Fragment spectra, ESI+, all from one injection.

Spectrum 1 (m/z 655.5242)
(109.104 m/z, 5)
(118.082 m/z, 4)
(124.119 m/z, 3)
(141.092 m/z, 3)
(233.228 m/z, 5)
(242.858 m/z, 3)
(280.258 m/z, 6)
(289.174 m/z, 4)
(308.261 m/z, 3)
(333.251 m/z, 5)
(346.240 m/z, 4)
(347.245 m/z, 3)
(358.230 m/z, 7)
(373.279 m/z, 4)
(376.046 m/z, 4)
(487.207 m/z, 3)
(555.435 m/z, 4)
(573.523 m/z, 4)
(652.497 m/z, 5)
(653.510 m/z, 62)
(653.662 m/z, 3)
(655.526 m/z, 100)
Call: The ion is C37H71N2O7+. This scan alone may not settle the call. Eluted at 796 s.

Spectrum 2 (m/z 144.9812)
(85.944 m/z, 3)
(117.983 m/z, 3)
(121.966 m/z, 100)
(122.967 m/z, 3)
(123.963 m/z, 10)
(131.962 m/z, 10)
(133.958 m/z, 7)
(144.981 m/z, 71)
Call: Reads as inorganic or metal-containing ion. Eluted at 801 s.

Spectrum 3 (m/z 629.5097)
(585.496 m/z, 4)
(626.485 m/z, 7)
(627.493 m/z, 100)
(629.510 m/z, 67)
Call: Tentative composition C40H69O5+. This scan alone may not settle the call. Eluted at 801 s.

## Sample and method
Sample origin: Mus musculus
Mass spectrometer: maXis
Preparation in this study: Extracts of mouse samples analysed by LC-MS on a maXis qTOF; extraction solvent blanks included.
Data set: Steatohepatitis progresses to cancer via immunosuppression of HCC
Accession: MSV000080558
